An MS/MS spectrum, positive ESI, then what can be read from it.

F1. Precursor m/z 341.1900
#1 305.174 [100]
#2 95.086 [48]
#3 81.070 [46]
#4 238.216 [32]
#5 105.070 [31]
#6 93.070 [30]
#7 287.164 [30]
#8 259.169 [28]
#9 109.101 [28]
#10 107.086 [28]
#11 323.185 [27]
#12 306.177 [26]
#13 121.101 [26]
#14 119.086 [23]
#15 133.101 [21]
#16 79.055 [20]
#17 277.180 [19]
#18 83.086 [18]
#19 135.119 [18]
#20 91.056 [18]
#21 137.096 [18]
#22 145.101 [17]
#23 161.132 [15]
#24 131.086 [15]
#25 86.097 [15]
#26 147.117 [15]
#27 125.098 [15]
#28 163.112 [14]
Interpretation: Low-mass fragments fit 161.132 C12H17+, 147.117 C11H15+, 145.101 C11H13+, 131.086 C10H11+, 119.086 C9H11+, 109.101 C8H13+, 107.086 C8H11+, 105.070 C8H9+, 95.086 C7H11+, 93.070 C7H9+, 86.097 C5H12N+, 83.086 C6H11+, 81.070 C6H9+, 79.055 C6H7+. Formula: undetermined. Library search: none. Retention time: 238 s.

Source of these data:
Source: Homo sapiens
MS platform: Q Exactive
Preparation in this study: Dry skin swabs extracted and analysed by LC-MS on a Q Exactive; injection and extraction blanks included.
Material: skin swab, left hip (dry swab)
Time: 14 days since placement
Clinical group: post rupture
Dataset: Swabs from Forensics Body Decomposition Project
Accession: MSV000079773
